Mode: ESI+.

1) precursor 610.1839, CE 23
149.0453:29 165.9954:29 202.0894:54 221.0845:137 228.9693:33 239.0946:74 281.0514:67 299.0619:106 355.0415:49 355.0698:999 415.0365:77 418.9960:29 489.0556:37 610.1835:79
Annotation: Likely siloxane background ion. tR 316 s.

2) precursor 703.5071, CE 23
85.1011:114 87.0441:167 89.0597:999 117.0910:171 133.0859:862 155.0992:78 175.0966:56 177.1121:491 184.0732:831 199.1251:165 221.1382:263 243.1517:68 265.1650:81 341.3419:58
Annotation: Likely multiply charged ion. This ion alone may not settle the call. The spectrum may be mixed. tR 317 s.

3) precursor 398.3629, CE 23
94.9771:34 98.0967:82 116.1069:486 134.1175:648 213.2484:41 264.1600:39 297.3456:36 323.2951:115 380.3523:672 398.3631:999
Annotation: Tentatively the lipid FA 18:1 amide of diisopropanolamine (C24H47NO3, [M+H]+). tR 319 s.
Peak formulas, by exact mass: 98.0967 C6H12N+; 116.1069 C6H14NO+; 134.1175 C6H16NO2+; 323.2951 C21H39O2+; 380.3523 C24H46NO2+; 398.3631 C24H48NO3+ (precursor)

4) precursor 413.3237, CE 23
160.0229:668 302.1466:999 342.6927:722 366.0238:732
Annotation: Composition C22H46NaO5+; not identified further. This ion alone may not settle the call. Some main peaks are unassigned, so the spectrum may be mixed. tR 319 s.

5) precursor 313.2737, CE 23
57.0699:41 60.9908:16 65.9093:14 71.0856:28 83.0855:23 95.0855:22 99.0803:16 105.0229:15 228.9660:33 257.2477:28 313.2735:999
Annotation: Composition C19H37O3+; not identified further. tR 317 s.
Peak formulas, by exact mass: 57.0699 C4H9+; 71.0856 C5H11+; 83.0855 C6H11+; 95.0855 C7H11+; 99.0803 C6H11O+; 257.2477 C16H33O2+; 313.2735 C19H37O3+ (precursor)

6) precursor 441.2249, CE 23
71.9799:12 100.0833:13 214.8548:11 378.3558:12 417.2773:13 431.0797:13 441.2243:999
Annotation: Best ion formula, uncertain: C24H34NaO6+. This ion alone may not settle the call. tR 317 s.

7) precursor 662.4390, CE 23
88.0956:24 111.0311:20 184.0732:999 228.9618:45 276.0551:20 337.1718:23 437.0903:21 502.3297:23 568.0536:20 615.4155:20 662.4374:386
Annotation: Tentatively the lipid PS 28:0 (C34H66NO10P, [M+H-H2O]+). tR 314 s.
Peak formulas, by exact mass: 184.0732 C5H15NO4P+; 662.4374 C34H65NO9P+ (precursor)

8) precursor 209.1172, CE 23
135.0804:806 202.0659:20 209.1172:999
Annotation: Likely formula C12H16O3 ([M+H]+, ion C12H17O3+). tR 316 s.
Peak formulas, by exact mass: 135.0804 C9H11O+; 209.1172 C12H17O3+ (precursor)

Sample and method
Species: Homo sapiens
Acquired on: Thermo Orbitrap Exploris 240
Treatment: HCMV infection (TB40/E-GFP)
Time: 24 hours post infection
Material: cultured fibroblast cells
Strain: HFF-hTERT fibroblasts
Sample: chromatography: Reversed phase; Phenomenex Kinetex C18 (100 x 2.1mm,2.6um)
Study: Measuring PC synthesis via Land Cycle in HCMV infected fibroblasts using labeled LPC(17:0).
